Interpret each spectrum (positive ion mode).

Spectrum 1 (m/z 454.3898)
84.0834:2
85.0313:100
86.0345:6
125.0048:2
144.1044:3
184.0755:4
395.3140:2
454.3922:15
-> Composition C27H52NO4+; not identified further. This scan alone may not settle the call. Some main peaks are unassigned, so the spectrum may be mixed. Observed at 3.8 min.

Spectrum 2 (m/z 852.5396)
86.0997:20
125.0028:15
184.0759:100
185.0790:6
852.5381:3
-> Ion formula probably C46H79NO11P+. Class: Glycerophospholipids. This scan alone may not settle the call. Observed at 3.8 min.

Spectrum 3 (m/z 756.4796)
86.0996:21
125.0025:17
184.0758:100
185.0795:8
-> Probably PS 34:4, C40H70NO10P, as [M+H]+. Observed at 3.8 min.

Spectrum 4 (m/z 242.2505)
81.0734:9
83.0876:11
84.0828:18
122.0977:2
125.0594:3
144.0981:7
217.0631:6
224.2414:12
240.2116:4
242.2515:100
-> Mass differences fit H2O to 224.2414. No formula scored well. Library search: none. Observed at 4.1 min.

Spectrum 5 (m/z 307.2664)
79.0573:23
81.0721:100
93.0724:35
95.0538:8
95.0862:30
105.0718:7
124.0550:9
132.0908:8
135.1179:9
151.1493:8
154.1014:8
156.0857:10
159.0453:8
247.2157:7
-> Low-mass fragments fit 151.1493 C11H19+, 135.1179 C10H15+, 95.0862 C7H11+. No formula scored well. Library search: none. Observed at 4.1 min.

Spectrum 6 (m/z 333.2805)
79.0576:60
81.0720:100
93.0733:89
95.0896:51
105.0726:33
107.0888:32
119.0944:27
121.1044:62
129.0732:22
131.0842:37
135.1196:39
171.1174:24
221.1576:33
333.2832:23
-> No formula scored well. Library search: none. Observed at 4.3 min.

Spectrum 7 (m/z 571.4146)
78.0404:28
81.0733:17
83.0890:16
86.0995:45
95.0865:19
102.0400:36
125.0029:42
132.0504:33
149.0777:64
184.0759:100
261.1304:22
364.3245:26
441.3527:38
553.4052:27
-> Mass differences fit H2O to 553.4052. Low-mass fragments fit 95.0865 C7H11+. No formula scored well. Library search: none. Observed at 4.4 min.

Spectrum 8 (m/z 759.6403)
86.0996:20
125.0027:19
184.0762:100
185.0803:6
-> Probably SM 38:1;O2, C43H87N2O6P, as [M+H]+. This scan alone may not settle the call. Observed at 5.1 min.

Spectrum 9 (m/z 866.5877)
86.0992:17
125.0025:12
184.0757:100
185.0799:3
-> A weak lead: PC 40:6;O2, C48H84NO10P, [M+H]+. Observed at 5.4 min.

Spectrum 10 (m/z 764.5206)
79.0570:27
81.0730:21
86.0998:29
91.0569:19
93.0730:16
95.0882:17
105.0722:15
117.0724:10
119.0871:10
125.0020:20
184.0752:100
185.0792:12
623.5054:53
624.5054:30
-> Composition C43H75NO8P+; not identified further. Class: Glycerophospholipids. This scan alone may not settle the call. Observed at 5.6 min.
Peaks: 119.0871 C9H11+; 623.5054 C41H67O4+

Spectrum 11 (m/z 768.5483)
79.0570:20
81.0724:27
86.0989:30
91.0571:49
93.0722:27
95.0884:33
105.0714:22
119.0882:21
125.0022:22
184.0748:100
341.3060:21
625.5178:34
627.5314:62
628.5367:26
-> Ion formula probably C43H79NO8P+. Class: Glycerophospholipids. Observed at 6.4 min.
Peaks: 105.0714 C8H9+; 341.3060 C21H41O3+; 627.5314 C41H71O4+

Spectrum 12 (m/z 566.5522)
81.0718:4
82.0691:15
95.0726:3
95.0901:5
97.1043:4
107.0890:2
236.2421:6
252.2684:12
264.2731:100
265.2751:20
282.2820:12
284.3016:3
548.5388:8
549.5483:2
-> Composition C36H72NO3+; not identified further. This scan alone may not settle the call. Some main peaks are unassigned, so the spectrum may be mixed. Observed at 6.4 min.

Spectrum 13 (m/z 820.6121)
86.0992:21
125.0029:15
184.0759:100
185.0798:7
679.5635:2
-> A weak lead: PC O-40:6, C48H86NO7P, [M+H]+. This scan alone may not settle the call. Observed at 6.8 min.

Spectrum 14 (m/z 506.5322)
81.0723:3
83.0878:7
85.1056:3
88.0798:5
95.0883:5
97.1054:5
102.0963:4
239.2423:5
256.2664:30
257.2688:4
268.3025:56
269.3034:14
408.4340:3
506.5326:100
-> C34H68NO+; most likely C34H67NO as [M+H]+. No structure assigned. This scan alone may not settle the call. Observed at 7.0 min.
Peaks: 256.2664 C16H34NO+; 268.3025 C18H38N+; 506.5326 C34H68NO+ (precursor)
Possible structures for C34H67NO [M+H]+ (probability): N-[(Z)-octadec-9-enyl]hexadecanamide, CCCCCCCCC=CCCCCCCCCNC(=O)CCCCCCCCCCCCCCC: 33%; none of these: 67%

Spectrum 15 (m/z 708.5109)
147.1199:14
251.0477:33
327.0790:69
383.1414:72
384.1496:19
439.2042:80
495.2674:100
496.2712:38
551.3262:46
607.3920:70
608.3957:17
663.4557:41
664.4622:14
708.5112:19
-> Mass differences fit C2H7N to 663.4557. No formula scored well. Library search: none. Observed at 7.1 min.

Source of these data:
Organism: Mus musculus
MS platform: maXis
Material: heart tissue
Health: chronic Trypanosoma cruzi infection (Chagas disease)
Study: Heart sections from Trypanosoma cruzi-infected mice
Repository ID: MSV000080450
